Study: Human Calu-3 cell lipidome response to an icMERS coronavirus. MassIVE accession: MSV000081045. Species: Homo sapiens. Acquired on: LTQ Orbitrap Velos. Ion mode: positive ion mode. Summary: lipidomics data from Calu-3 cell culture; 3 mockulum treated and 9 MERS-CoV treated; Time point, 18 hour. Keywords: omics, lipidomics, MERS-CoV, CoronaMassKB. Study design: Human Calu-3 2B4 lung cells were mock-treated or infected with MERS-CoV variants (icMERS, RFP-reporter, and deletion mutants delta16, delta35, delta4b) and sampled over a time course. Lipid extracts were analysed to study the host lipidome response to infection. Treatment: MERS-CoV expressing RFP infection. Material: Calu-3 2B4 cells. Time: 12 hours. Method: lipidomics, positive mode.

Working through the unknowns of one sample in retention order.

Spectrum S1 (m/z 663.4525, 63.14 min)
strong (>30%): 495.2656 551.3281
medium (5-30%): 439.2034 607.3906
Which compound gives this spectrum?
Likely Tris(2,4-di-tert-butylphenyl)phosphate, CC(C)(C)c1ccc(OP(=O)(Oc2ccc(C(C)(C)C)cc2C(C)(C)C)Oc2ccc(C(C)(C)C)cc2C(C)(C)C)c(C(C)(C)C)c1 or a close isomer (C42H63O4P, [M+H]+). Likely class: Organic phosphoric acids and derivatives. Estimated probability 0.75.
Candidates for C42H63O4P [M+H]+, with the chance of each: 0.40 Tris(2,4-di-tert-butylphenyl)phosphate, CC(C)(C)c1ccc(OP(=O)(Oc2ccc(C(C)(C)C)cc2C(C)(C)C)Oc2ccc(C(C)(C)C)cc2C(C)(C)C)c(C(C)(C)C)c1; 0.04 tris(3,5-ditert-butylphenyl) phosphate, CC(C)(C)c1cc(OP(=O)(Oc2cc(C(C)(C)C)cc(C(C)(C)C)c2)Oc2cc(C(C)(C)C)cc(C(C)(C)C)c2)cc(C(C)(C)C)c1; 0.56 none of these
Annotated peaks: m/z 439.2034 C26H32O4P+; m/z 495.2656 C30H40O4P+ loss of C12H24; m/z 551.3281 C34H48O4P+ loss of C8H16; m/z 607.3906 C38H56O4P+ loss of C4H8

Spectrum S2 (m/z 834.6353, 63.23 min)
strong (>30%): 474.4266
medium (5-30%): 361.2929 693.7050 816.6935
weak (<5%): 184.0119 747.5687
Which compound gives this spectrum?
Composition C49H89NO7P+; not identified further. A better scan would help confirm this.

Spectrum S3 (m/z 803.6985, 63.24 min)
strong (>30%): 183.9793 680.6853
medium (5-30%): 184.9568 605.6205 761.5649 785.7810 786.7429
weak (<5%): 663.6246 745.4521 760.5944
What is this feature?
Best ion formula, uncertain: C46H96N2O6P+.

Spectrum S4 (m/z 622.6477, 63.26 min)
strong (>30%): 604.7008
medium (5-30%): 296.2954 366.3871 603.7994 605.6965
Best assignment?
Best ion formula, uncertain: C41H84NO2+.

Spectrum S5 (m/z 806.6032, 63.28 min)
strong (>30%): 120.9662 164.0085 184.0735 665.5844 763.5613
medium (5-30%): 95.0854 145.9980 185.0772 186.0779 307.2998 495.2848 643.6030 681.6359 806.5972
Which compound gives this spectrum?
Best ion formula, uncertain: C45H86NNaO7P+. Likely class: Glycerophospholipids. Estimated probability 0.65.
Annotated peaks: m/z 95.0854 C7H11+; m/z 145.9980 C2H6NNaO3P+; m/z 164.0085 C2H8NNaO4P+; m/z 307.2998 C21H39O+; m/z 495.2848 C25H45NaO6P+; m/z 665.5844 C43H78NaO3+ loss of C2H8NO4P; m/z 763.5613 C43H81NaO7P+ loss of C2H5N; m/z 806.5972 C45H86NNaO7P+ (precursor)

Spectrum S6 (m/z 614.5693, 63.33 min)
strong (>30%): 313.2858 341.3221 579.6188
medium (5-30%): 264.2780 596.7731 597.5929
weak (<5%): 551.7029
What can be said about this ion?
Best ion formula, uncertain: C37H76NO5+. A better scan would help confirm this. Much of the strong signal is not assigned to this ion.

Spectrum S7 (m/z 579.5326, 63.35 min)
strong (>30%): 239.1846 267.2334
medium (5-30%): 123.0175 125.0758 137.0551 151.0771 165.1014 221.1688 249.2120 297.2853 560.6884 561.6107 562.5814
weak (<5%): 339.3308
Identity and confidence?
Composition C37H71O4+; not identified further. A better scan would help confirm this.

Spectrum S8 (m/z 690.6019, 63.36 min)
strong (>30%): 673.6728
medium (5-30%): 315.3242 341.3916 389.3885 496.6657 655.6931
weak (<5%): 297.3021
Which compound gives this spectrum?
Composition C43H80NO5+; not identified further. A better scan would help confirm this. Much of the strong signal is not assigned to this ion.

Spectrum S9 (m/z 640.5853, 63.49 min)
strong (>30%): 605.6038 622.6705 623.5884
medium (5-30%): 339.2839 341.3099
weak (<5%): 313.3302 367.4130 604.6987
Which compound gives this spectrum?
Best ion formula, uncertain: C39H78NO5+. A better scan would help confirm this. Much of the strong signal is not assigned to this ion.

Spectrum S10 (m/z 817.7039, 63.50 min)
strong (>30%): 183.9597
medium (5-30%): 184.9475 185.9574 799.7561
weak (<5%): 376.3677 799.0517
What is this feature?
Best ion formula, uncertain: C47H96N2O6P+. What was isolated is the M+2 isotope of that ion.

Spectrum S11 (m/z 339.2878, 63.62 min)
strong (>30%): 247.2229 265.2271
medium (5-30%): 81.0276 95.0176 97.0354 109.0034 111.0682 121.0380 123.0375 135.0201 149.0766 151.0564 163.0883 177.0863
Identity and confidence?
Composition C21H39O3+; not identified further. A better scan would help confirm this. Much of the strong signal is not assigned to this ion.

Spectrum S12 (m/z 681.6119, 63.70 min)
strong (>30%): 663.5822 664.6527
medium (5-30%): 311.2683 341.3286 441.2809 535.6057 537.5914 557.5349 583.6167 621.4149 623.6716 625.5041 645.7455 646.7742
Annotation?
Best ion formula, uncertain: C41H81N2O5+. Estimated probability 0.53.
Annotated peaks: m/z 311.2683 C18H35N2O2+; m/z 583.6167 C37H79N2O2+ loss of C4H2O3; m/z 663.5822 C41H77NO5+•

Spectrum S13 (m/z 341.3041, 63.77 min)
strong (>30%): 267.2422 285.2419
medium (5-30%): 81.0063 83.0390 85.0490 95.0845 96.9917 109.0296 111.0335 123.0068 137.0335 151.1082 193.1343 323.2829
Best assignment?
Composition C21H41O3+; not identified further.

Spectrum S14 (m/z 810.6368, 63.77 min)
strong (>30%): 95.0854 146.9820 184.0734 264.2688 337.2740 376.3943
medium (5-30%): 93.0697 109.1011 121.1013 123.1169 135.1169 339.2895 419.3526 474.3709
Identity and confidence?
Best ion formula, uncertain: C47H89NO7P+. Estimated probability 0.59.
Annotated peaks: m/z 93.0697 C7H9+; m/z 95.0854 C7H11+; m/z 109.1011 C8H13+; m/z 121.1013 C9H13+; m/z 123.1169 C9H15+; m/z 135.1169 C10H15+; m/z 184.0734 C5H15NO4P+; m/z 264.2688 C18H34N+; m/z 337.2740 C21H37O3+; m/z 339.2895 C21H39O3+; m/z 376.3943 C26H50N+; m/z 419.3526 C27H47O3+; m/z 474.3709 C26H53NO4P+

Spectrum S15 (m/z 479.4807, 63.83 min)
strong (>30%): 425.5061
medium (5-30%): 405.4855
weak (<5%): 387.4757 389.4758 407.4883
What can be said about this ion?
Best ion formula, uncertain: C32H63O2+. A better scan would help confirm this. Much of the strong signal is not assigned to this ion.

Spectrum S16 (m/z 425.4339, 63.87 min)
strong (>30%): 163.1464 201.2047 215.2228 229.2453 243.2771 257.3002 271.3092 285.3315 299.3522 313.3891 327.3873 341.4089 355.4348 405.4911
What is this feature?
Best ion formula, uncertain: C28H57O2+. Much of the strong signal is not assigned to this ion.

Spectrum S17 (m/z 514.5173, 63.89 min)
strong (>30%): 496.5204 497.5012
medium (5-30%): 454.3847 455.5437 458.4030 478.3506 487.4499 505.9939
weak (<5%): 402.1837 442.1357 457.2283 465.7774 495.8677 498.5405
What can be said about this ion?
Best ion formula, uncertain: C32H68NO3+. A better scan would help confirm this. Much of the strong signal is not assigned to this ion.

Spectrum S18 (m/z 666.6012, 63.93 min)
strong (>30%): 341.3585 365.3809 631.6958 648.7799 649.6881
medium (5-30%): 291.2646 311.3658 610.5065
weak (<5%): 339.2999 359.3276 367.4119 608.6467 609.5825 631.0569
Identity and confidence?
Composition C41H80NO5+; not identified further. A better scan would help confirm this. Much of the strong signal is not assigned to this ion.

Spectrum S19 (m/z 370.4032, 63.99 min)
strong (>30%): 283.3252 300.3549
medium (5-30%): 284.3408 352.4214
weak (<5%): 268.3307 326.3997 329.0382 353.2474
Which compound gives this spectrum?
Composition C24H52NO+; not identified further. A better scan would help confirm this.

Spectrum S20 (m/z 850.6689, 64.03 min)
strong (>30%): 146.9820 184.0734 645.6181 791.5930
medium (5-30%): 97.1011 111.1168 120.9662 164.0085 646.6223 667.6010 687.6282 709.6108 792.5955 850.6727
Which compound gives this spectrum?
Fragments with one fitting formula: 111.1168 C8H15+, 97.1011 C7H13+.

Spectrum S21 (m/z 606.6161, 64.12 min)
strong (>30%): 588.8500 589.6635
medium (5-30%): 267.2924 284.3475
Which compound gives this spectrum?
Best ion formula, uncertain: C40H80NO2+. Much of the strong signal is not assigned to this ion.

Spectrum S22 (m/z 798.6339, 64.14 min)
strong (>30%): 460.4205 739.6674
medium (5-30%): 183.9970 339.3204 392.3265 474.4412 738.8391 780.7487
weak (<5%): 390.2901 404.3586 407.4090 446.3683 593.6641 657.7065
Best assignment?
Best ion formula, uncertain: C46H89NO7P+.

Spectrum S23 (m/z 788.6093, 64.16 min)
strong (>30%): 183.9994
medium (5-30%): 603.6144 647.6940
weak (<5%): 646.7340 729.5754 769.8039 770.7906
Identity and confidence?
Best ion formula, uncertain: C44H87NO8P+. A better scan would help confirm this.

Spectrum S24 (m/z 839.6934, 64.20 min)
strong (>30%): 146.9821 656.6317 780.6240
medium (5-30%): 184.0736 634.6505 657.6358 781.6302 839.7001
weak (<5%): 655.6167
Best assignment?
C47H97N2NaO6P+; most likely C47H97N2O6P as [M+Na]+. No structure assigned. Likely class: Sphingolipids. Estimated probability 0.76.
Annotated peaks: m/z 146.9821 C2H5NaO4P+; m/z 634.6505 C42H84NO2+; m/z 780.6240 C44H88NNaO6P+ loss of C3H9N; m/z 839.7001 C47H97N2NaO6P+ (precursor)

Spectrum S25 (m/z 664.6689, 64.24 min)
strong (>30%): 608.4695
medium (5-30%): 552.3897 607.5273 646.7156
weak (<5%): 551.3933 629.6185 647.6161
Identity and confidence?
Reads as inorganic or metal-containing ion. A better scan would help confirm this. Estimated probability 0.78.

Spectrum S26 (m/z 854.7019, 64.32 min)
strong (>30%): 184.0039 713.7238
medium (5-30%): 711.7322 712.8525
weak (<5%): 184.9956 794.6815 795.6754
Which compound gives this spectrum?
Best ion formula, uncertain: C47H98N3NaO6P+. This ion alone may not settle the call. Estimated probability 0.66.
Annotated peaks: m/z 711.7322 C45H95N2O3+ loss of C2H3NNaO3P; m/z 713.7238 C46H94N2NaO+ loss of CH4NO5P

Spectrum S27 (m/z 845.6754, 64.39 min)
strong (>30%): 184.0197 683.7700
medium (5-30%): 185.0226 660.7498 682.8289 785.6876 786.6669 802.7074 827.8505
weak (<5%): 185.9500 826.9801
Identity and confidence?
Best ion formula, uncertain: C48H95NO8P+. What was isolated is the M+1 isotope of that ion.

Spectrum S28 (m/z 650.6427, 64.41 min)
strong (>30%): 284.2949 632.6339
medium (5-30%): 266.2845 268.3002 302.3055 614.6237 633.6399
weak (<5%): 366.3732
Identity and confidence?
A weak lead: Cer 42:1;O2, C42H83NO3, [M+H]+. Estimated probability 0.67.
Annotated peaks: m/z 266.2845 C18H36N+; m/z 268.3002 C18H38N+; m/z 284.2949 C18H38NO+; m/z 302.3055 C18H40NO2+; m/z 614.6237 C42H80NO+ loss of 2 H2O; m/z 632.6339 C42H82NO2+ loss of H2O

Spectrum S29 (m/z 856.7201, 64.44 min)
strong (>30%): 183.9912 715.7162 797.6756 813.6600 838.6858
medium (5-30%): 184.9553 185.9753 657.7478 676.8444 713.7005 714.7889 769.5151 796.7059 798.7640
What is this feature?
Best ion formula, uncertain: C50H98NO9+. A better scan would help confirm this.
